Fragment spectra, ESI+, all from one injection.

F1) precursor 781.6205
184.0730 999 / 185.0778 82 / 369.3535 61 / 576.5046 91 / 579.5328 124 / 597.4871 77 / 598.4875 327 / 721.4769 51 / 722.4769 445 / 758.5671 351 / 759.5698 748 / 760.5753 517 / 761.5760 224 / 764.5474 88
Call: A weak lead: SM 40:4;O2, C45H85N2O6P, [M+H]+. Retention time: 6.4 min.

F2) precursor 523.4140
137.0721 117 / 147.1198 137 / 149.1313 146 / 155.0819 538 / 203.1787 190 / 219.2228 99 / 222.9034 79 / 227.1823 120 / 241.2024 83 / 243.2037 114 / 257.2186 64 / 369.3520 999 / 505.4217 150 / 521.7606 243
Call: Unassigned. Retention time: 6.5 min.

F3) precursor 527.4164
147.1157 42 / 159.0760 154 (C6H11N2O3+) / 161.1355 45 / 369.3515 999 (C27H45+ (loss of C6H10N2O3)) / 527.4207 140 (C33H55N2O3+ precursor)
Call: Tentative composition C33H55N2O3+. Retention time: 6.5 min.

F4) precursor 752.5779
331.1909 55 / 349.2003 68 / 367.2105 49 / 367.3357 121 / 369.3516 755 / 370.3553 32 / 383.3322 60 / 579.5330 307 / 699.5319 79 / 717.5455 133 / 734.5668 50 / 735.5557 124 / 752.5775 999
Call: Mass differences fit NH3 to 735.5557, H2O + NH3 to 717.5455. Tentative formulas, best first: C40H83NO9P+ (score 0.85, explains 97%). If right, neutral C40H82NO9P, [M+H]+. If C40H83NO9P+: main product ions: 735.5557 C40H80O9P+, 734.5668 C40H81NO8P+, 717.5455 C40H78O8P+, 699.5319 C40H76O7P+, 579.5330 C37H71O4+, 383.3322 C27H43O+, 369.3516 C27H45+, 367.3357 C27H43+, 367.2105 C20H31O6+, 349.2003 C20H29O5+, 331.1909 C20H27O4+. Retention time: 6.5 min.

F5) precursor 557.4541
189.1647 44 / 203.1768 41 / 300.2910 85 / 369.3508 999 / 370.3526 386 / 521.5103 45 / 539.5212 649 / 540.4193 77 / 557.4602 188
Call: Tentative composition C36H61O4+. Retention time: 6.6 min.

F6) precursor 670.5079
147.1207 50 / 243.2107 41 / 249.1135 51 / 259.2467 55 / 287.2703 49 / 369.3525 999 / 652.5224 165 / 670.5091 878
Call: Tentative composition C34H72NO11+. The call may need more than this one scan. Retention time: 6.7 min.

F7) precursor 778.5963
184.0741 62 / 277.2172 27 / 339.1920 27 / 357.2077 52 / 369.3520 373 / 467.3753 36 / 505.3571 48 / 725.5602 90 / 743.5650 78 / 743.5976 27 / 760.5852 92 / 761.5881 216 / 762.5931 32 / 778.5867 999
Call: Mass differences fit H2O to 760.5852, H2O + NH3 to 743.5650. Retention time: 6.7 min.

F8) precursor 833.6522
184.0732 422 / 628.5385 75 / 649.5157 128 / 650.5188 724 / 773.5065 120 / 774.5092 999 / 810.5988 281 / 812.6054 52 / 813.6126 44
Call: Tentative composition C49H90N2O6P+. Retention time: 6.8 min.

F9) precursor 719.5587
161.1333 24 (C12H17+) / 184.0734 37 / 315.1958 26 (C20H27O3+) / 333.2056 75 (C20H29O4+) / 351.2164 73 (C20H31O5+) / 369.3515 554 (C27H45+) / 383.3311 200 (C27H43O+) / 578.5234 81 / 619.4702 26 (C41H63O4+ (loss of C6H12O)) / 683.5386 70 (C47H71O3+ (loss of 2 H2O)) / 701.5458 91 / 719.5608 999 (C47H75O5+ precursor)
Call: Ion C47H75O5+, likely [M+H]+ of C47H74O5; structure open. Likely class: Steroids and steroid derivatives. Retention time: 6.8 min.

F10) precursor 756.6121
317.2115 54 (C20H29O3+) / 335.2223 85 (C20H31O4+) / 369.3520 999 (C27H45+) / 370.3544 43 / 603.4752 53 / 685.5524 62 (C47H73O3+ (loss of H9NO3)) / 703.5633 131 (C47H75O4+ (loss of 2 H2O + NH3)) / 756.6108 246 (C47H82NO6+ precursor)
Call: [M+NH4]+ of C47H78O6; best candidate, uncertain: CCCCCC(O)C=CC1C(O)CC(O)C1CC(=O)CCCCC(=O)OC1CCC2(C)C(=CCC3C2CCC2(C)C(C(C)CCCC(C)C)CCC32)C1. Likely class: Steroids and steroid derivatives. Retention time: 6.8 min.
Structure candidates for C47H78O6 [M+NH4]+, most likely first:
  CCCCCC(O)C=CC1C(O)CC(O)C1CC(=O)CCCCC(=O)OC1CCC2(C)C(=CCC3C2CCC2(C)C(C(C)CCCC(C)C)CCC32)C1: 0.56
  CCCCCC(O)C=CC1OC(O)CC(O)C1CC=CCCCC(=O)OC1CCC2(C)C(=CCC3C2CCC2(C)C(C(C)CCCC(C)C)CCC32)C1: 0.25
  something else: 0.19

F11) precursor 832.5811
184.0735 44 / 627.5329 5 / 649.5153 117 / 773.5064 130 (C43H75NaO8P+ (loss of C3H9N)) / 786.6000 5 / 787.6013 9 / 810.5944 109 / 811.6002 65 / 812.6097 6 / 832.5818 999 (C46H84NNaO8P+ precursor)
Call: Ion C46H84NNaO8P+, likely [M+Na]+ of C46H84NO8P; structure open. Likely class: Glycerophospholipids. A better scan would help confirm this. Retention time: 6.9 min.

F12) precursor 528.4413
369.3510 999 (C27H45+ (loss of C7H13NO3)) / 370.3549 257 / 528.4406 183 (C34H58NO3+ precursor)
Call: Tentative composition C34H58NO3+. Retention time: 7.1 min.

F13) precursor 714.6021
346.1994 95 / 367.3365 999 (C27H43+) / 368.3399 77 / 369.3507 561 (C27H45+) / 370.3550 70 / 371.3576 72 / 551.5086 55 / 661.5618 91 / 679.5569 239 / 697.5635 61 / 714.5987 323 (C45H80NO5+ precursor)
Call: Tentative composition C45H80NO5+. Likely class: Steroids and steroid derivatives. Retention time: 7.1 min.

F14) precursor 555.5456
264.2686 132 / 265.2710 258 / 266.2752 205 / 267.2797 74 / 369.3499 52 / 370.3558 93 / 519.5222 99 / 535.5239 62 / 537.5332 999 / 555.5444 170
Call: Tentative formulas, best first: C34H71N2O3+ (score 0.91, explains 51%). If right, neutral C34H70N2O3, [M+H]+. If C34H71N2O3+: main product ions: 537.5332 C34H69N2O2+, 519.5222 C34H67N2O+, 369.3499 C22H45N2O2+, 264.2686 C18H34N+. Retention time: 7.2 min.

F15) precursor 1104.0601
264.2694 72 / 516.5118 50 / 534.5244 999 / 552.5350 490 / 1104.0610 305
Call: Tentative composition C70H139N2O6+. Much of the strong signal is not assigned to this ion. Retention time: 7.2 min.

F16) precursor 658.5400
203.1765 54 / 267.2048 47 / 269.2277 61 (C20H29+) / 285.2207 111 (C20H29O+) / 287.2338 63 / 337.2736 375 (C21H37O3+) / 339.2897 466 (C21H39O3+) / 359.2549 82 / 361.2702 90 / 369.3483 204 / 593.3752 49 / 623.5026 901 (C41H67O4+ (loss of H2O + NH3)) / 641.5080 679 / 658.5389 999 (C41H72NO5+ precursor)
Call: Tentative composition C41H72NO5+. Retention time: 7.4 min.

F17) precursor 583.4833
147.1187 47 / 161.1330 44 (C12H17+) / 172.1337 60 (C9H18NO2+) / 215.1387 220 (C10H19N2O3+) / 369.3518 999 (C27H45+) / 583.4845 782 (C37H63N2O3+ precursor)
Call: Tentative composition C37H63N2O3+. Another ion of the same compound would help confirm this. Retention time: 7.4 min.

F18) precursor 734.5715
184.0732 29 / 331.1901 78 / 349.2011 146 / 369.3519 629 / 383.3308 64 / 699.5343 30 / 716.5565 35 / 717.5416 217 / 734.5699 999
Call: Tentative formulas, best first: C40H81NO8P+ (score 0.41, explains 96%). Retention time: 7.5 min.

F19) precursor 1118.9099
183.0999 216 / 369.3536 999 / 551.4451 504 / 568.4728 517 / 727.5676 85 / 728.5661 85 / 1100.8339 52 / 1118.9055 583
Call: Tentative composition C74H120NO6+. Another ion of the same compound would help confirm this. Retention time: 7.6 min.

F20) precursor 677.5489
161.1332 35 (C12H17+) / 309.2044 33 / 367.3370 35 (C27H43+) / 369.3500 370 (C27H45+) / 382.1104 43 / 383.3305 822 (C27H43O+) / 677.5469 999 (C45H73O4+ precursor)
Call: Tentative composition C45H73O4+. Likely class: Steroids and steroid derivatives. Retention time: 7.6 min.

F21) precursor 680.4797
439.2022 51 (C26H32O4P+) / 495.2646 205 (C30H40O4P+ (loss of C12H27N)) / 551.3267 263 (C34H48O4P+ (loss of C8H19N)) / 607.3895 344 (C38H56O4P+ (loss of C4H11N)) / 663.4517 999 (C42H64O4P+ (loss of NH3)) / 680.4802 126 (C42H67NO4P+ precursor)
Call: [M+NH4]+ of C42H63O4P; probably Tris(2,4-di-tert-butylphenyl)phosphate, CC(C)(C)c1ccc(OP(=O)(Oc2ccc(C(C)(C)C)cc2C(C)(C)C)Oc2ccc(C(C)(C)C)cc2C(C)(C)C)c(C(C)(C)C)c1 or a near isomer. Likely class: Organic phosphoric acids and derivatives. Retention time: 7.6 min.
Structure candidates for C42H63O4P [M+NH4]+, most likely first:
  Tris(2,4-di-tert-butylphenyl)phosphate, CC(C)(C)c1ccc(OP(=O)(Oc2ccc(C(C)(C)C)cc2C(C)(C)C)Oc2ccc(C(C)(C)C)cc2C(C)(C)C)c(C(C)(C)C)c1: 0.36
  tris(3,5-ditert-butylphenyl) phosphate, CC(C)(C)c1cc(OP(=O)(Oc2cc(C(C)(C)C)cc(C(C)(C)C)c2)Oc2cc(C(C)(C)C)cc(C(C)(C)C)c2)cc(C(C)(C)C)c1: 0.04
  something else: 0.60

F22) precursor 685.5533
369.3499 126 (C27H45+) / 383.3302 999 (C27H43O+) / 685.5516 583 (C47H73O3+ precursor)
Call: Tentative composition C47H73O3+. Another ion of the same compound would help confirm this. Retention time: 7.6 min.

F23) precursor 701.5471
369.3506 227 (C27H45+) / 383.3310 999 (C27H43O+) / 701.5483 828 (C47H73O4+ precursor)
Call: Tentative composition C47H73O4+. A better scan would help confirm this. Retention time: 7.6 min.

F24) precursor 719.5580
333.2067 78 (C20H29O4+) / 351.2166 129 (C20H31O5+) / 369.3520 745 (C27H45+) / 370.3546 55 / 383.3312 64 (C27H43O+) / 384.3351 80 / 701.5557 78 / 702.5579 96 (C47H74O4+•) / 719.5590 999 (C47H75O5+ precursor)
Call: Ion C47H75O5+, likely [M+H]+ of C47H74O5; structure open. Likely class: Steroids and steroid derivatives. Retention time: 7.6 min.

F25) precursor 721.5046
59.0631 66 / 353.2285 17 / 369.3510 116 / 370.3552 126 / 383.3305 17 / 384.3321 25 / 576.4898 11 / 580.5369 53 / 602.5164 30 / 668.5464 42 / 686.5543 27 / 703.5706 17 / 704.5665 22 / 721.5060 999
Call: Tentative composition C44H70N2O4P+. Another ion of the same compound would help confirm this. Retention time: 7.7 min.

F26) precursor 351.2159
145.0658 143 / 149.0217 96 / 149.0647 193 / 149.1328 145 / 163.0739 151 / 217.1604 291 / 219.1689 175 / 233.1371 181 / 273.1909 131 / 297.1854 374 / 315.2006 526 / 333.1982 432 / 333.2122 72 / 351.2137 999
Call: Mass differences fit 3 H2O to 297.1854. Small ions: 149.1328 C11H17+. Retention time: 7.7 min.

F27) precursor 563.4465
195.0979 45 / 243.2057 42 / 368.1628 41 / 369.3515 999 (C27H45+ (loss of C11H14O3)) / 370.3582 55 / 563.4529 327 (C38H59O3+ precursor)
Call: Tentatively CCCCOc1ccc(C(=O)OC2CCC3(C)C(=CCC4C3CCC3(C)C(C(C)CCCC(C)C)CCC43)C2)cc1 or a related isomer (C38H58O3, [M+H]+). Likely class: Steroids and steroid derivatives. Retention time: 7.7 min.
Structure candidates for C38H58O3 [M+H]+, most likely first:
  CCCCOc1ccc(C(=O)OC2CCC3(C)C(=CCC4C3CCC3(C)C(C(C)CCCC(C)C)CCC43)C2)cc1: 0.31
  CCCCCCCCC1CCC2C3CC=C4CC(OC(=O)c5ccc(OCCCC)cc5)CCC4(C)C3CCC12C (in silico): 0.05
  CCCCc1ccc(C(=O)OOC2CCC3(C)C(=CCC4C3CCC3(C)C(C(C)CCCC(C)C)CCC43)C2)cc1: 0.03
  something else: 0.61

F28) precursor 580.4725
195.1003 46 / 369.3502 999 (C27H45+) / 562.5533 113 / 563.4415 174 / 580.4696 126 (C38H62NO3+ precursor)
Call: Tentatively CCCCOc1ccc(C(=O)OC2CCC3(C)C(=CCC4C3CCC3(C)C(C(C)CCCC(C)C)CCC43)C2)cc1 or a related isomer (C38H58O3, [M+NH4]+). Likely class: Steroids and steroid derivatives. Retention time: 7.7 min.
Structure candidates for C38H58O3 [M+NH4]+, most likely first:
  CCCCOc1ccc(C(=O)OC2CCC3(C)C(=CCC4C3CCC3(C)C(C(C)CCCC(C)C)CCC43)C2)cc1: 0.38
  CC(C)CCCC(C)C1CCC2C3CC=C4CC(OC(=O)c5ccccc5CCCCO)CCC4(C)C3CCC12C: 0.07
  something else: 0.55

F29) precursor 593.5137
245.2229 89 / 313.2784 293 / 337.2564 78 / 337.2837 131 / 369.3455 301 / 385.1731 112 / 513.4184 64 / 575.5012 999 (C37H67O4+ (loss of H2O))
Call: Tentative composition C37H69O5+. Retention time: 7.7 min.

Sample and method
Species: Rattus norvegicus
Treatment: ad libitum feeding
Method: reversed phase LC-QTOF
Feeding state: Fed
Time: 52 weeks of diet
Material: plasma
Genotype: low capacity runner
Data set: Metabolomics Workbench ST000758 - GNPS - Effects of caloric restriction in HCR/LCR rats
Keywords: Metabolomics Workbench, ST000758, MS analysis
